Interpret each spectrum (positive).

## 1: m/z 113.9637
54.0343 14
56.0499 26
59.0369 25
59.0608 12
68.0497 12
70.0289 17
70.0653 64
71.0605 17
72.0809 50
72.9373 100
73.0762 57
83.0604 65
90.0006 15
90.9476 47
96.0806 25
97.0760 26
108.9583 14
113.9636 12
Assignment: Likely iron adduct ion: FeC2H4NO+. A better scan would help confirm this. Confidence 0.95. Retention time: 334 s.

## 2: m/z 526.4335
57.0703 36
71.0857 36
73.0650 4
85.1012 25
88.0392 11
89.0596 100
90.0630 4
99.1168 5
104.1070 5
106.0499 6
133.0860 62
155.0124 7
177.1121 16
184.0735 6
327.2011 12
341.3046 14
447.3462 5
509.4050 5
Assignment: Tentatively CCCCCCCCCCCCCOCCOCCOCCOCCOCCOCCOCCO or a related isomer (C27H56O8, [M+NH4]+). Likely class: Organooxygen compounds. Confidence 0.67. Retention time: 334 s.
Chance of each structure for C27H56O8 [M+NH4]+: CCCCCCCCCCCCCOCCOCCOCCOCCOCCOCCOCCO, p=0.67; CC(C)CCCCCCCCCCOCCOCCOCCOCCOCCOCCOCCO, p=0.04; none of these, p=0.29

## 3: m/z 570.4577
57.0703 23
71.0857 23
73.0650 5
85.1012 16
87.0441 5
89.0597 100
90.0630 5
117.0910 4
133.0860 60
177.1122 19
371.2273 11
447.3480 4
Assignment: Main product ions: 133.0860 C6H13O3+, 89.0597 C4H9O2+. Tentatively CCCCCCCCCCCCCOCCOCCOCCOCCOCCOCCOCCOCCO or a related isomer (C29H60O9, [M+NH4]+). Likely class: Organooxygen compounds. Confidence 0.52. Retention time: 334 s.
Chance of each structure for C29H60O9 [M+NH4]+: CCCCCCCCCCCCCOCCOCCOCCOCCOCCOCCOCCOCCO, p=0.41; CC(C)CCCCCCCCCCOCCOCCOCCOCCOCCOCCOCCOCCO, p=0.10; none of these, p=0.49

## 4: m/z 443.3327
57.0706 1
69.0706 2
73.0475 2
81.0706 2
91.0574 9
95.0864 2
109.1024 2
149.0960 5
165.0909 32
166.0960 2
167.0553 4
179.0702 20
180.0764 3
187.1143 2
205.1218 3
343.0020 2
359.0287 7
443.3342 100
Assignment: Tentative composition C23H48NaO6+. This ion alone may not settle the call. Confidence 0.58. Retention time: 335 s.

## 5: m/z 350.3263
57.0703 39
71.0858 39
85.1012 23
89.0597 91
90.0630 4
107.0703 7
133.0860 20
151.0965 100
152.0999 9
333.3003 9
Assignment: Peaks explained: 333.3003 C19H41O4+, 151.0965 C6H15O4+, 107.0703 C4H11O3+, 85.1012 C6H13+, 71.0858 C5H11+, 57.0703 C4H9+. Tentatively 2-[2-(2-tridecoxyethoxy)ethoxy]ethanol, CCCCCCCCCCCCCOCCOCCOCCO or a related isomer (C19H40O4, [M+NH4]+). Likely class: Organooxygen compounds. Confidence 0.59. Retention time: 336 s.
Chance of each structure for C19H40O4 [M+NH4]+: 2-[2-(2-tridecoxyethoxy)ethoxy]ethanol, CCCCCCCCCCCCCOCCOCCOCCO, p=0.59; 2-[2-[2-(11-methyldodecoxy)ethoxy]ethoxy]ethanol, CC(C)CCCCCCCCCCOCCOCCOCCO, p=0.07; none of these, p=0.34

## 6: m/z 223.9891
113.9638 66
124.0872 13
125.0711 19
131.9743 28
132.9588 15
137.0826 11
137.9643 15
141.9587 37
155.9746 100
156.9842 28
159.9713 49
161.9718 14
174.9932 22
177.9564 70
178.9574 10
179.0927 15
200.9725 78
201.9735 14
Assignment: Likely inorganic or metal-containing ion. Confidence 0.80. Retention time: 336 s.

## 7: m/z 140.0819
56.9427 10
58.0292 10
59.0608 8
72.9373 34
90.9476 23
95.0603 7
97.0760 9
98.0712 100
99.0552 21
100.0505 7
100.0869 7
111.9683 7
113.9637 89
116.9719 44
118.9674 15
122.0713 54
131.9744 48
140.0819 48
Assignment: C6H10N3O+; most likely C6H9N3O as [M+H]+. No structure assigned. Much of the strong signal is not assigned to this ion. Retention time: 337 s.

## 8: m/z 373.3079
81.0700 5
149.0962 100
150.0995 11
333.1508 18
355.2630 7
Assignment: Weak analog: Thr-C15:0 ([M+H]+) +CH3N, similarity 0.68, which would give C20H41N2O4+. Retention time: 338 s.

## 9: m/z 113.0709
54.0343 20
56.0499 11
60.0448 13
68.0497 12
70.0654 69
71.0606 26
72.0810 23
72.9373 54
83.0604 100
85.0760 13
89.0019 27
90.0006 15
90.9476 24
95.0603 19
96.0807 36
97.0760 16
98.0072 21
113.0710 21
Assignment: C5H9N2O+; most likely C5H8N2O as [M+H]+. No structure assigned. Confidence 0.76. Retention time: 338 s.

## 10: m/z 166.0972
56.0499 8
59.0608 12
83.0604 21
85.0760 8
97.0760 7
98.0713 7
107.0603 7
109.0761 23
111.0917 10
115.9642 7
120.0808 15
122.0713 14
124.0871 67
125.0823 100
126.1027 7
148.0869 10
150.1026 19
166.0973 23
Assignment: C8H12N3O+; most likely C8H11N3O as [M+H]+. No structure assigned. A better scan would help confirm this. Confidence 0.84. Retention time: 338 s.
Chance of each structure for C8H11N3O [M+H]+: N-(2,5-dimethylpyrimidin-4-yl)acetamide, CC(=O)Nc1nc(C)ncc1C (in silico), p=0.08; CC(=O)Nc1cnc(C)nc1C (in silico), p=0.04; CC(=O)Nc1nc(C)cnc1C (in silico), p=0.03; none of these, p=0.85

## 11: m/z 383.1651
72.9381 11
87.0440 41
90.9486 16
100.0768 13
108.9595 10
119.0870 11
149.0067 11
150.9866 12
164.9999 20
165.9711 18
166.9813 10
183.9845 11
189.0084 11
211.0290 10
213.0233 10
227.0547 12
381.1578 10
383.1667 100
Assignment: Likely iron adduct ion: FeC14H35N2O4S+. Confidence 0.77. Retention time: 340 s.

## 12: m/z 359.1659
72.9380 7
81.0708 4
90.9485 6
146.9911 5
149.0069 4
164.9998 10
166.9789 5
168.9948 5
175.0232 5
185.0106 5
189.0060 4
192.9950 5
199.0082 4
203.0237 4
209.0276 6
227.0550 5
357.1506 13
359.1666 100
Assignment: Likely iron adduct ion: FeC17H34NOCl+. A better scan would help confirm this. Confidence 0.79. Retention time: 341 s.

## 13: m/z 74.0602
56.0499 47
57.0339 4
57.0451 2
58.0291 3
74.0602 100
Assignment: C3H8NO+; most likely C3H7NO as [M+H]+. No structure assigned. Confidence 0.96. Retention time: 342 s.
Chance of each structure for C3H7NO [M+H]+: Aminoacetone, CC(=O)CN, p=0.42; Acetone oxime, CC(C)=NO, p=0.06; N-Methylacetamide, CNC(C)=O, p=0.03; 3-Aminopropanal, NCCC=O, p=0.03; none of these, p=0.46

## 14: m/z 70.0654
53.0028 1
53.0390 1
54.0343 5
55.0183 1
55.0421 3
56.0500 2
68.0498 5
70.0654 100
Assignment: C4H8N+; most likely C4H7N as [M+H]+. No structure assigned. Confidence 0.99. Retention time: 342 s.
Chance of each structure for C4H7N [M+H]+: 1-Pyrroline, C1=NCCC1, p=0.15; 2-methylcyclopropan-1-imine, CC1CC1=N, p=0.04; none of these, p=0.81

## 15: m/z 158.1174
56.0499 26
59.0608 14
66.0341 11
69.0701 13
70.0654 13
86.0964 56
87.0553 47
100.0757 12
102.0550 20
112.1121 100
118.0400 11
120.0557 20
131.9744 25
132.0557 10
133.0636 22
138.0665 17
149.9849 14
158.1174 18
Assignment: Fragment formulas: 112.1121 C7H14N+, 86.0964 C5H12N+. C8H16NO2+; most likely C8H15NO2 as [M+H]+. No structure assigned. Confidence 0.83. Retention time: 343 s.
Chance of each structure for C8H15NO2 [M+H]+: 2-methyl-4-(2-methylpropyl)-1,3-oxazolidin-5-one, CC(C)CC1NC(C)OC1=O, p=0.19; none of these, p=0.81

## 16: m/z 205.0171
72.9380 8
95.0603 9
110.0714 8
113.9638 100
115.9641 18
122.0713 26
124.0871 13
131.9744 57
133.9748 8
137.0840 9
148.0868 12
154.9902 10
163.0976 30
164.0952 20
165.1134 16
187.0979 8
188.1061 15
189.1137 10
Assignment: Likely iron adduct ion: FeC7H9N4+. A better scan would help confirm this. Confidence 0.75. Retention time: 343 s.

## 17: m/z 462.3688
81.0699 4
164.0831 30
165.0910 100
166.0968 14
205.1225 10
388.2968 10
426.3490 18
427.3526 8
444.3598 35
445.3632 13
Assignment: Tentative composition C29H49O4+. What was isolated is the M+1 isotope of that ion. Confidence 0.69. Retention time: 344 s.

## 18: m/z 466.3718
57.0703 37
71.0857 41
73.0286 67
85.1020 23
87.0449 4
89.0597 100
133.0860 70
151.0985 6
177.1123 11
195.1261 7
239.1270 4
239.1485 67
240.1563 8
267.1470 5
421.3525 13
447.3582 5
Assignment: C24H52NO7+; most likely C24H48O7 as [M+NH4]+. No structure assigned. Likely class: Carboxylic acids and derivatives. A better scan would help confirm this. Confidence 0.81. Retention time: 344 s.
Chance of each structure for C24H48O7 [M+NH4]+: CCCCCCCCCCCCCC(=O)OCCOCCOCCOCCOCCO, p=0.06; CCCCCCCCCCCCCOCCOCCOCCOCCOCCOC=O (in silico), p=0.05; CCCCCCCCCCCCOCCOCCOCCOCCOCCOC(C)=O, p=0.03; none of these, p=0.86

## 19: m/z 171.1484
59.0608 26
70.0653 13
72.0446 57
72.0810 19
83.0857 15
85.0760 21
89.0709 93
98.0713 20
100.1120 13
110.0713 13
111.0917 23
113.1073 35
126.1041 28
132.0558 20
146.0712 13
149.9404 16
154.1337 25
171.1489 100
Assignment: C9H19N2O+; most likely C9H18N2O as [M+H]+. No structure assigned. A better scan would help confirm this. Confidence 0.88. Retention time: 345 s.

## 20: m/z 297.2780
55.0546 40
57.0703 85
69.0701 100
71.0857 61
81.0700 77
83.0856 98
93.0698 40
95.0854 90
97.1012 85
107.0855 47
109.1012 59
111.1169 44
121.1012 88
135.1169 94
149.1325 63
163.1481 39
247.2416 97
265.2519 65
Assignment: Assigned ions: 247.2416 C18H31+, 135.1169 C10H15+, 121.1012 C9H13+, 95.0854 C7H11+, 83.0856 C6H11+, 69.0701 C5H9+. Tentatively the lipid FA 18:1 methyl ester (C19H36O2, [M+H]+). Confidence 0.65. Retention time: 345 s.

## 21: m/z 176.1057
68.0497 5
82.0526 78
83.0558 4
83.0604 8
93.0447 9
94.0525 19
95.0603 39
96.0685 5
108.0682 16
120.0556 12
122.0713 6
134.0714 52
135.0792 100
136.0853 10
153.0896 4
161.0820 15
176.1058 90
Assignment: Tentative composition C11H14NO+. The call may need more than this one scan. Retention time: 346 s.

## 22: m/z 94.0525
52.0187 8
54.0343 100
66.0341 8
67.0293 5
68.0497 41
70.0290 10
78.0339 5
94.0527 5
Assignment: Small ions: 78.0339 C5H4N+, 67.0293 C3H3N2+, 66.0341 C4H4N+, 54.0343 C3H4N+, 52.0187 C3H2N+. Retention time: 346 s.

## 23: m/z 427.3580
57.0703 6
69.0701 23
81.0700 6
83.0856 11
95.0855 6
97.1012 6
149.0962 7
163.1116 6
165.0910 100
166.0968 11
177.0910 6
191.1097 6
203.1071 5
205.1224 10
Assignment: C29H47O2+; most likely C29H46O2 as [M+H]+. No structure assigned. Likely class: Prenol lipids. Confidence 0.84. Retention time: 348 s.
Chance of each structure for C29H46O2 [M+H]+: CC(C)=CCCC(C)=CCCC(C)CCCC1(C)CCc2c(C)c(O)c(C)c(C)c2O1, p=0.49; none of these, p=0.51

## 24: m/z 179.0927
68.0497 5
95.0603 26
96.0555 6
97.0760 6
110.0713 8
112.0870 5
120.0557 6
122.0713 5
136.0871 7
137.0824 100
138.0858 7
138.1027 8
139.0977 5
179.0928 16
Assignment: C8H11N4O+; most likely C8H10N4O as [M+H]+. No structure assigned. Confidence 0.85. Retention time: 348 s.

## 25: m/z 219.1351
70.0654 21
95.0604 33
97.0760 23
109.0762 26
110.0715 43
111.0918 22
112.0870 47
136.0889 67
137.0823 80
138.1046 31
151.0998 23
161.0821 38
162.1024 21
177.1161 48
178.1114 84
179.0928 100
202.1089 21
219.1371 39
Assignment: Ion formula C10H15N6+; adduct and structure open. Retention time: 348 s.

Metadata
Organism or sample type: Mus musculus
MS platform: Q-Exactive
Study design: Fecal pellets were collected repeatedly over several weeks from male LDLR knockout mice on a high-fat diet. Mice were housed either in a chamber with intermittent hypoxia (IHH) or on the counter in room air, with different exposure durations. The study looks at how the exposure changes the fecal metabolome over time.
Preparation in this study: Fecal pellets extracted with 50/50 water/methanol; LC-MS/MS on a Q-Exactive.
Material: feces
Genotype: LDLR knockout
Medium: high-fat diet
Time: collection 15
Dose: 8 weeks
Latitude and longitude as deposited: 32.84 N, 117.26 W
Setting: On counter
Treatment: room air control
Extract: 50/50 water/methanol
Cage: 3
Study: Mouse Fecal Metabolites
